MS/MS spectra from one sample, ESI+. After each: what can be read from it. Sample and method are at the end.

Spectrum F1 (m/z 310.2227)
98.0965:5
101.0598:100 <C5H9O2+>
105.0700:5 <C8H9+>
106.0732:11
116.1071:4
122.1046:4
124.0839:3
134.1176:44
146.1047:9
164.1154:5
177.1275:19 <C12H17O+>
275.1301:2
293.1401:2
293.1972:3
Call: Best ion formula, uncertain: C14H32NO6+. Confidence 0.87. RT 380 s.

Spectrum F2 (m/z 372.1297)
85.0287:14 <C4H5O2+>
97.0289:12 <C5H5O2+>
99.0438:13 <C5H7O2+>
125.0597:12 <C7H9O2+>
157.1016:15 <C12H13+>
159.0808:14 <C11H11O+>
173.0963:12 <C12H13O+>
175.0751:14 <C11H11O2+>
201.0908:18 <C13H13O2+>
203.0699:20 <C12H11O3+>
203.1067:17 <C13H15O2+>
217.0857:25 <C13H13O3+>
227.1066:16 <C15H15O2+>
229.0864:20 <C14H13O3+>
245.0806:28 <C14H13O4+>
263.0937:15
273.0761:36 <C15H13O5+ (CH9NO4 lost)>
273.1070:25
291.0878:49
291.1240:25
301.0706:14 <C16H13O6+ (H9NO3 lost)>
301.1069:19
308.1151:14
309.0990:39
318.0974:19 <C16H16NO6+ (3 H2O lost)>
319.0819:54 <C16H15O7+ (2 H2O + NH3 lost)>
319.1183:37
327.1173:17
336.0722:13
336.1096:35
337.0544:14
337.0939:100
337.1306:30
354.0815:17
354.1194:53 <C16H20NO8+ (H2O lost)>
355.1028:84 <C16H19O9+ (NH3 lost)>
Call: Ion formula C16H22NO9+; adduct and structure open. Confidence 1.00. RT 45 s.

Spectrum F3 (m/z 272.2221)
81.0702:6 <C6H9+>
93.0699:8 <C7H9+>
95.0856:11 <C7H11+>
99.0442:10 <C5H7O2+>
105.0699:16 <C8H9+>
107.0856:49 <C8H11+>
109.0648:6 <C7H9O+>
109.1012:7 <C8H13+>
119.0857:8 <C9H11+>
121.1012:20 <C9H13+>
123.0805:6 <C8H11O+>
123.1170:8 <C9H15+>
133.1012:22 <C10H13+>
135.1167:7 <C10H15+>
147.1169:21 <C11H15+>
149.1326:100 <C11H17+>
159.1170:11 <C12H15+>
161.1326:9 <C12H17+>
163.0754:6
173.1328:5 <C13H17+ (C2H13NO3 lost)>
175.1481:6 <C13H19+ (C2H11NO3 lost)>
177.1275:14 <C12H17O+ (C3H13NO2 lost)>
179.1431:40 <C12H19O+ (C3H11NO2 lost)>
181.0862:5
191.1433:5 <C13H19O+ (C2H11NO2 lost)>
201.1274:5
201.1641:8 <C15H21+ (H9NO3 lost)>
211.1329:5
219.1397:26
219.1743:84 <C15H23O+ (2 H2O + NH3 lost)>
237.1152:6
237.1481:30
237.1849:76 <C15H25O2+ (H2O + NH3 lost)>
254.1901:5
255.1229:9
255.1589:13
Call: Ion C15H30NO3+, likely [M+NH4]+ of C15H26O3; structure open. Confidence 0.90. RT 375 s.

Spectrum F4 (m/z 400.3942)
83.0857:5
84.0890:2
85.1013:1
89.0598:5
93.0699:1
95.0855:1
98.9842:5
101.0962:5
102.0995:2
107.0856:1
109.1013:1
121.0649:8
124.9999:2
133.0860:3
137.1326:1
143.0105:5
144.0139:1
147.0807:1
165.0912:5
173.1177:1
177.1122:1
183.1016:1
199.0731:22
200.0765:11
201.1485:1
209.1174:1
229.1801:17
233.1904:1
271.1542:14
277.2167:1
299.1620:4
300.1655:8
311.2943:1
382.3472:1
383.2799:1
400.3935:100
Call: Low-mass fragments fit 173.1177 C9H17O3+, 165.0912 C10H13O2+, 133.0860 C6H13O3+, 121.0649 C8H9O+, 101.0962 C6H13O+, 93.0699 C7H9+, 89.0598 C4H9O2+, 85.1013 C6H13+, 83.0857 C6H11+. Possible markers: 89.0598 (polyethylene glycol unit). No formula scored well. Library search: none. RT 630 s.

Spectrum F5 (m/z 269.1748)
93.0700:17 <C7H9+>
95.0856:15 <C7H11+>
99.0441:26 <C5H7O2+>
105.0700:17 <C8H9+>
107.0856:26 <C8H11+>
109.0648:15 <C7H9O+>
109.1012:15 <C8H13+>
119.0856:24 <C9H11+>
121.1012:28 <C9H13+>
123.0805:13 <C8H11O+>
125.0961:18 <C8H13O+>
131.0857:13 <C10H11+>
133.1013:39 <C10H13+>
135.0805:11 <C9H11O+>
135.1169:45 <C10H15+>
137.0962:15 <C9H13O+>
145.1013:25 <C11H13+>
147.1170:29 <C11H15+>
149.0962:11 <C10H13O+>
151.1118:16 <C10H15O+>
157.1014:12 <C12H13+>
159.1171:35 <C12H15+>
161.1326:16 <C12H17+>
163.1119:14 <C11H15O+>
173.1327:84 <C13H17+ (C2H8O4 lost)>
175.1120:18 <C12H15O+ (C3H10O3 lost)>
179.1067:49 <C11H15O2+ (C4H10O2 lost)>
187.1482:12 <C14H19+ (CH6O4 lost)>
191.1432:12 <C13H19O+ (C2H6O3 lost)>
193.1047:21
201.1639:100
202.1718:17
215.1431:15 <C15H19O+ (3 H2O lost)>
233.1542:35 <C15H21O2+ (2 H2O lost)>
251.1458:22
251.1646:15 <C15H23O3+ (H2O lost)>
Call: Ion formula C15H25O4+; adduct and structure open. Confidence 1.00. RT 398 s.

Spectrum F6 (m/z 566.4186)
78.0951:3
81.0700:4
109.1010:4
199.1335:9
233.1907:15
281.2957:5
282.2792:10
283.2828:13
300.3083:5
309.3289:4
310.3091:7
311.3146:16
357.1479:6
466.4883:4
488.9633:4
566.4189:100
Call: Low-mass fragments fit 109.1010 C8H13+, 81.0700 C6H9+. No formula scored well. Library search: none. RT 747 s.

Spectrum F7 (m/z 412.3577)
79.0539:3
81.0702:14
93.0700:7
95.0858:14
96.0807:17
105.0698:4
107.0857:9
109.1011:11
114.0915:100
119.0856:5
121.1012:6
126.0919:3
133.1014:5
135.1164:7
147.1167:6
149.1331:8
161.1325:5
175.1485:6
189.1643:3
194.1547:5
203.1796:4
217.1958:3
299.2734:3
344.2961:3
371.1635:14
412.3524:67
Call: Tentative formulas, best first: C28H46NO+ 0.82. Top candidate: [M+H]+ of C28H45NO. Under C28H46NO+: peaks explained: 203.1796 C15H23+, 194.1547 C12H20NO+, 175.1485 C13H19+, 161.1325 C12H17+, 149.1331 C11H17+, 147.1167 C11H15+, 135.1164 C10H15+, 133.1014 C10H13+, 121.1012 C9H13+, 119.0856 C9H11+, 114.0915 C6H12NO+, 109.1011 C8H13+, 107.0857 C8H11+, 96.0807 C6H10N+, 95.0858 C7H11+, 93.0700 C7H9+, 81.0702 C6H9+. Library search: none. RT 752 s.

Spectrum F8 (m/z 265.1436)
85.0650:30 <C5H9O+>
93.0700:20 <C7H9+>
95.0492:20 <C6H7O+>
95.0855:23 <C7H11+>
99.0441:24 <C5H7O2+>
105.0700:33 <C8H9+>
107.0856:28 <C8H11+>
109.0648:24 <C7H9O+>
119.0856:86 <C9H11+>
121.1012:32 <C9H13+>
123.0806:27 <C8H11O+>
133.0649:79 <C9H9O+>
133.1012:21 <C10H13+>
134.0682:100
145.1013:27 <C11H13+>
147.0805:22 <C10H11O+>
151.0755:29 <C9H11O2+>
152.0789:29
159.1170:33 <C12H15+>
163.0751:22 <C10H11O2+>
163.1118:26 <C11H15O+>
165.0912:66 <C10H13O2+>
177.1273:21 <C12H17O+ (C3H4O3 lost)>
181.1224:22 <C11H17O2+ (C4H4O2 lost)>
187.1119:36 <C13H15O+ (C2H6O3 lost)>
189.1276:32 <C13H17O+ (C2H4O3 lost)>
191.0703:86 <C11H11O3+ (C4H10O lost)>
201.1273:21 <C14H17O+ (CH2O2 + H2O lost)>
205.1224:27 <C13H17O2+ (C2H4O2 lost)>
205.1589:43
219.1394:29
219.1743:62
229.1235:39
247.1331:90 <C15H19O3+ (H2O lost)>
247.1693:58
265.1435:66 <precursor>
Call: Ion C15H21O4+, likely [M+H]+ of C15H20O4; structure open. Confidence 0.85. RT 412 s.

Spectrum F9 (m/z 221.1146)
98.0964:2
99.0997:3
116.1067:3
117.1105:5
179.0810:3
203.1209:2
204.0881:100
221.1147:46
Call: Precursor loses NH3 to 204.0881. No formula scored well. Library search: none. RT 164 s.

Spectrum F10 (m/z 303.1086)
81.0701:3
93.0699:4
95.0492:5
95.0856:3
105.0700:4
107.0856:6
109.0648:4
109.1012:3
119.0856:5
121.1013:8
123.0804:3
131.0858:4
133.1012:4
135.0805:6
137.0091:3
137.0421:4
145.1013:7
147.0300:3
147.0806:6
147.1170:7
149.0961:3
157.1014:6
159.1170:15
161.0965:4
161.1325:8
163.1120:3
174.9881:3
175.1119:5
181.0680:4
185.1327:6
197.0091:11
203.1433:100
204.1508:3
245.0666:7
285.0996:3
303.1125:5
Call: Tentative formulas, best first: C14H23O3S2+ 0.51. Under C14H23O3S2+: fragments: 245.0666 C11H17O2S2+, 203.1433 C14H19O+, 185.1327 C14H17+, 181.0680 C10H13OS+, 175.1119 C12H15O+, 161.1325 C12H17+, 159.1170 C12H15+, 157.1014 C12H13+, 147.1170 C11H15+, 147.0806 C10H11O+, 145.1013 C11H13+, 135.0805 C9H11O+, 133.1012 C10H13+, 121.1013 C9H13+, 119.0856 C9H11+, 107.0856 C8H11+, 95.0492 C6H7O+. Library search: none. RT 456 s.

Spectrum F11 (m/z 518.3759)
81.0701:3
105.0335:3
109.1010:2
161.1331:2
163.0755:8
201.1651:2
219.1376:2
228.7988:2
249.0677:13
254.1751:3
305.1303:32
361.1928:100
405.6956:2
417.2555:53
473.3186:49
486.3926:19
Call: Precursor loses C2H7N to 473.3186. Tentative formulas, best first: C31H53NO3P+ 0.60. Top candidate: [M+H]+ of C31H52NO3P. Under C31H53NO3P+: assigned ions: 473.3186 C29H46O3P+, 417.2555 C25H38O3P+, 361.1928 C21H30O3P+, 305.1303 C17H22O3P+, 249.0677 C13H14O3P+. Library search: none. RT 721 s.

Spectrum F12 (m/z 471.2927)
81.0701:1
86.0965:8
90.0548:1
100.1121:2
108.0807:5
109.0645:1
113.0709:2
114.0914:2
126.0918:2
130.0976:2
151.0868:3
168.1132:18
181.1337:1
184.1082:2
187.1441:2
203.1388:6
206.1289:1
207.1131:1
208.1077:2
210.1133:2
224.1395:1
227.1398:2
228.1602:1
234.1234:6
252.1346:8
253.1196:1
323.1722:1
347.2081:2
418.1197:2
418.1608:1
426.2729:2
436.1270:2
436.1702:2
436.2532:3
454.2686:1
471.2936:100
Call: Low-mass fragments fit 168.1132 C8H14N3O+, 151.0868 C8H11N2O+, 130.0976 C5H12N3O+, 126.0918 C7H12NO+, 114.0914 C6H12NO+, 113.0709 C5H9N2O+, 109.0645 C7H9O+, 108.0807 C7H10N+, 100.1121 C6H14N+, 90.0548 C3H8NO2+, 86.0965 C5H12N+, 81.0701 C6H9+. Possible markers: 86.0965 (leucine or isoleucine immonium). Tentative formulas, best first: C21H39N6O6+ 0.42. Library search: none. RT 226 s.

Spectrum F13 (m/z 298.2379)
85.0651:11 <C5H9O+>
93.0700:9 <C7H9+>
95.0856:12 <C7H11+>
99.0440:9 <C5H7O2+>
107.0856:16 <C8H11+>
109.0646:10 <C7H9O+>
114.0915:37 <C6H12NO+>
119.0856:15 <C9H11+>
121.1014:13 <C9H13+>
123.0804:14 <C8H11O+>
125.0962:11 <C8H13O+>
133.1013:10 <C10H13+>
135.0807:12 <C9H11O+>
139.0757:14 <C8H11O2+>
143.1068:14 <C8H15O2+>
147.1168:14 <C11H15+>
153.0912:15 <C9H13O2+>
159.1170:19 <C12H15+>
161.0959:10 <C11H13O+>
175.1119:13
177.1276:100
203.1065:9
217.1241:12
217.1590:28 <C15H21O+ (C2H11NO2 lost)>
221.1184:11
221.1652:11
235.1344:14
235.1696:50 <C15H23O2+ (C2H9NO lost)>
245.1182:10
245.1539:18
253.1801:13 <C15H25O3+ (C2H7N lost)>
263.1289:19
263.1647:43
280.2050:14
281.1393:21
281.1751:13
Call: Best ion formula, uncertain: C17H32NO3+. Confidence 0.81. RT 431 s.

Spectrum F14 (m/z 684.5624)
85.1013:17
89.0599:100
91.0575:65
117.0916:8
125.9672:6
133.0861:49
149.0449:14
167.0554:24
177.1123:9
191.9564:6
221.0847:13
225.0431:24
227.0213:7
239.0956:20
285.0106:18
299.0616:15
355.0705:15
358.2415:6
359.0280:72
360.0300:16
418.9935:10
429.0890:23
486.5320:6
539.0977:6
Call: Tentatively CCCCCCCCCCCCCCCCCCOCCOCCOCCOCCOCCOCCOCCOCCOCCO or a related isomer (C36H74O10, [M+NH4]+). RT 765 s.

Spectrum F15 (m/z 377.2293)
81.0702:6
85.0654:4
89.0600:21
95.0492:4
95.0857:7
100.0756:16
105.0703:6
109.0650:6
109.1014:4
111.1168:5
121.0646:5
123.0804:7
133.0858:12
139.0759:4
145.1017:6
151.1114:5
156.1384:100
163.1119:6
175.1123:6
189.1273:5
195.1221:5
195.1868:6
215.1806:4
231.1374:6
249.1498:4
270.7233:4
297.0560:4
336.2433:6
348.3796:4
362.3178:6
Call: Low-mass fragments fit 163.1119 C11H15O+, 156.1384 C9H18NO+, 151.1114 C10H15O+, 145.1017 C11H13+, 133.0858 C6H13O3+, 123.0804 C8H11O+, 121.0646 C8H9O+, 109.0650 C7H9O+, 105.0703 C8H9+, 100.0756 C5H10NO+, 95.0857 C7H11+, 89.0600 C4H9O2+, 81.0702 C6H9+. Possible markers: 89.0600 (polyethylene glycol unit). No formula scored well. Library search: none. RT 677 s.

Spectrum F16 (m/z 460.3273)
87.0443:14 <C4H7O2+>
89.0598:95
93.0699:13 <C7H9+>
99.0807:12 <C6H11O+>
105.0702:13 <C8H9+>
107.0857:26 <C8H11+>
109.0650:11 <C7H9O+>
109.1012:11 <C8H13+>
119.0857:13 <C9H11+>
121.0649:29 <C8H9O+>
121.1012:14 <C9H13+>
125.0962:34 <C8H13O+>
127.0754:17 <C7H11O2+>
133.0650:37 <C9H9O+>
133.0861:69
135.0803:14 <C9H11O+>
139.1118:15 <C9H15O+>
143.1068:100 <C8H15O2+>
147.0805:28 <C10H11O+>
147.1169:12 <C11H15+>
149.0962:23 <C10H13O+>
161.0963:11 <C11H13O+>
163.1119:10 <C11H15O+>
165.0913:12 <C10H13O2+>
169.1224:20 <C10H17O2+>
175.1119:37 <C12H15O+>
205.0994:11
207.1387:10 <C13H19O2+>
219.1382:21 <C14H19O2+>
231.1751:26 <C16H23O+>
235.1700:20 <C15H23O2+>
253.1800:25 <C15H25O3+>
275.2010:38
355.2131:10
369.2275:37
425.2904:78 <C24H41O6+ (H2O + NH3 lost)>
Call: Best ion formula, uncertain: C24H46NO7+. Another ion of the same compound would help confirm this. Confidence 0.54. RT 538 s.

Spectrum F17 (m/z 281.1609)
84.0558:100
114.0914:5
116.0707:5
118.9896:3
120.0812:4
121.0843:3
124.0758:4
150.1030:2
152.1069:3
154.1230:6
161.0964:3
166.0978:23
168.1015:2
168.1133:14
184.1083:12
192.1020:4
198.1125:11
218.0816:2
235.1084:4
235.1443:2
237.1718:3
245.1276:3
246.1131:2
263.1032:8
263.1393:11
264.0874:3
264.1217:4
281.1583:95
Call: Tentative formulas, best first: C13H21N4O3+ 0.58. Top candidate: [M+H]+ of C13H20N4O3. Under C13H21N4O3+: fragment formulas: 198.1125 C10H16NO3+, 184.1083 C8H14N3O2+, 168.1133 C8H14N3O+, 166.0978 C8H12N3O+, 154.1230 C9H16NO+, 120.0812 C8H10N+, 116.0707 C5H10NO2+, 114.0914 C6H12NO+, 84.0558 C3H6N3+. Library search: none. RT 154 s.

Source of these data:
Source given for the study: environmental samples
Mass spectrometer: Q Exactive
Study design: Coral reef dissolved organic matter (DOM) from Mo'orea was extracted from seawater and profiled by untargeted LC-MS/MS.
Material: seawater DOM (PPL extract)
Setting: coral reef, Mo'orea
Method: Q Exactive LC-MS/MS, PPL extract
Dataset: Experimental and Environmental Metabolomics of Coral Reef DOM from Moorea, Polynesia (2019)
